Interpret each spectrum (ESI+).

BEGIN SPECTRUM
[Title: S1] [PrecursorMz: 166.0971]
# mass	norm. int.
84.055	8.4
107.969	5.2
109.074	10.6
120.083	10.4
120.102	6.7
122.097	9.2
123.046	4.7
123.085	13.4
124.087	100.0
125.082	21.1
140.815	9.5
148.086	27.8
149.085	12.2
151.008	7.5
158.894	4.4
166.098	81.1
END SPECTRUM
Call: C8H12N3O+; most likely C8H11N3O as [M+H]+. No structure assigned. Confidence 0.89. Retention time: 9.5 min.
Chance of each structure for C8H11N3O [M+H]+: N-(4,6-dimethylpyrimidin-2-yl)acetamide, CC(=O)Nc1nc(C)cc(C)n1 26% | N-(2,4-diaminophenyl)acetamide, CC(=O)Nc1ccc(N)cc1N 5% | other 69%
Annotated peaks: 166.098: precursor | 148.086: C8H10N3+ loss of H2O | 124.087: C6H10N3+ loss of C2H2O | 84.055: C3H6N3+ loss of C5H6O

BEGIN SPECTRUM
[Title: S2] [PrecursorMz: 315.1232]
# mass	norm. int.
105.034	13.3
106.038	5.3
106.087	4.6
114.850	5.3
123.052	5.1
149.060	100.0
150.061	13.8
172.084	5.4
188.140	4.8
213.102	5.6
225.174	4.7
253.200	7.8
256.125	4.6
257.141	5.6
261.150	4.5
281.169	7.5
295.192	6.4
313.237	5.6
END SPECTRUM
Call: C18H19O5+; most likely C18H18O5 as [M+H]+. No structure assigned. A better scan would help confirm this. Confidence 0.83. Retention time: 9.2 min.
Chance of each structure for C18H18O5 [M+H]+: Diethylene glycol dibenzoate, O=C(OCCOCCOC(=O)c1ccccc1)c1ccccc1 25% | other 75%
Annotated peaks: 149.060: C9H9O2+ | 105.034: C7H5O+

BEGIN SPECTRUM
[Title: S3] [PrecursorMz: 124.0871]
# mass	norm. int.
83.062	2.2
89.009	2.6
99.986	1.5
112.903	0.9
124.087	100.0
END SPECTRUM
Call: Composition C6H10N3+; not identified further. A better scan would help confirm this. Retention time: 9.1 min.

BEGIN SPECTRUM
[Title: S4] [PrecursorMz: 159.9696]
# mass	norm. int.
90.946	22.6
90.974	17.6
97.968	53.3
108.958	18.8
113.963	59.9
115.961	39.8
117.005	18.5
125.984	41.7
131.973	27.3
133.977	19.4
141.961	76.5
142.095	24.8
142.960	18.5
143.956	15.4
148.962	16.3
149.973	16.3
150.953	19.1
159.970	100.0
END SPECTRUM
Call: Best ion formula, uncertain: C4H2NO4S+. This spectrum alone may not be enough to confirm it. Retention time: 10.0 min.

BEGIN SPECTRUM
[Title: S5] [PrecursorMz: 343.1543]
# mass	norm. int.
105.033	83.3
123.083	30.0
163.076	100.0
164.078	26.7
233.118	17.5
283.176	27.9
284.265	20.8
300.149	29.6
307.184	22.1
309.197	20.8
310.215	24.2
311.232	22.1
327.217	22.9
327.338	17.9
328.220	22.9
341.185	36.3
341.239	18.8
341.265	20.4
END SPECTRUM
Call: [M+H]+ of C20H22O5; probably Di(propylene glycol) dibenzoate, CC(COCC(C)OC(=O)c1ccccc1)OC(=O)c1ccccc1 or a near isomer. Much of the strong signal is not assigned to this ion. Retention time: 9.4 min.

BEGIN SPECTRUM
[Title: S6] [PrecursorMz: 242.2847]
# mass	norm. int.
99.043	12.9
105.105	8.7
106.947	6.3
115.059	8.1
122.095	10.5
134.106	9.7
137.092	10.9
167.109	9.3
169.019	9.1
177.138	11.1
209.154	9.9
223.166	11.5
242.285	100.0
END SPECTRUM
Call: Best ion formula, uncertain: C16H36N+. Retention time: 9.2 min.

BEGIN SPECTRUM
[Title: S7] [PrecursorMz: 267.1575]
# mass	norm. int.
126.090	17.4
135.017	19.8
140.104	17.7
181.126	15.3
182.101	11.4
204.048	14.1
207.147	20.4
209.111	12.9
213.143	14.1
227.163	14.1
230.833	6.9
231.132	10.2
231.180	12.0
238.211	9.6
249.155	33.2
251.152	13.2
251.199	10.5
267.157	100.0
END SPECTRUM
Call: Best ion formula, uncertain: C13H24NaO4+. A better scan would help confirm this. Much of the strong signal is not assigned to this ion. Retention time: 9.1 min.

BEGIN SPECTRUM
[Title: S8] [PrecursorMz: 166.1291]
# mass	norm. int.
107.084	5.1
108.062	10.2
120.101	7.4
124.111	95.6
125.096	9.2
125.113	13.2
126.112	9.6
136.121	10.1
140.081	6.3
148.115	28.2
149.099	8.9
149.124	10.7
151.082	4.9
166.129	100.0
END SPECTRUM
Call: Small ions: 120.101 C5H14NO2+. Formula: undetermined. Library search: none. Retention time: 9.5 min.

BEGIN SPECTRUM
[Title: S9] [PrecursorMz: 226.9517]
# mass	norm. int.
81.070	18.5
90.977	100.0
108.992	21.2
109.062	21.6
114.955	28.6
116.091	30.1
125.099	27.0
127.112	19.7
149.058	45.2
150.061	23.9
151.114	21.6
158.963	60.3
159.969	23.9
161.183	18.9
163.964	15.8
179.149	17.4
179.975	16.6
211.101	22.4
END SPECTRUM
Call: Likely salt cluster ion: C3HO4F3Na3+. A better scan would help confirm this. Confidence 0.95. Retention time: 9.9 min.

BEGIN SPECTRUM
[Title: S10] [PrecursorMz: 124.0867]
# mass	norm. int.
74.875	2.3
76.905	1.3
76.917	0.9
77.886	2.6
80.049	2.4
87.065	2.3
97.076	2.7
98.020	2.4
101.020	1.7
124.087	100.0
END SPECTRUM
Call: Best ion formula, uncertain: C6H10N3+. A better scan would help confirm this. Retention time: 9.8 min.

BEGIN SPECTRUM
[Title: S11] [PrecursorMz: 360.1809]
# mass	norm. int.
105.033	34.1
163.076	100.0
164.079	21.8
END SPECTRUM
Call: Best ion formula, uncertain: C20H26NO5+. A better scan would help confirm this. Confidence 0.77. Retention time: 9.4 min.
Annotated peaks: 163.076: C10H11O2+ | 105.033: C7H5O+

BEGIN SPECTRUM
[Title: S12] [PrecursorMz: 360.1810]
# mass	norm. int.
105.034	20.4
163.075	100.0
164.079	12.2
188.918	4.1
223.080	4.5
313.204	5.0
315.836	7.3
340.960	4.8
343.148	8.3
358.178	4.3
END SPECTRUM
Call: Best ion formula, uncertain: C20H26NO5+. A better scan would help confirm this. Confidence 0.80. Retention time: 10.0 min.
Annotated peaks: 163.075: C10H11O2+ | 105.034: C7H5O+

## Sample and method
Organism or sample type: Homo sapiens
Acquired on: maXis
Preparation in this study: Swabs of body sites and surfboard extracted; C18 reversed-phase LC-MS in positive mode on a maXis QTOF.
Material: skin swab: Mouth
Method: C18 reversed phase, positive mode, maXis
Dataset: Surferbiome Ireland
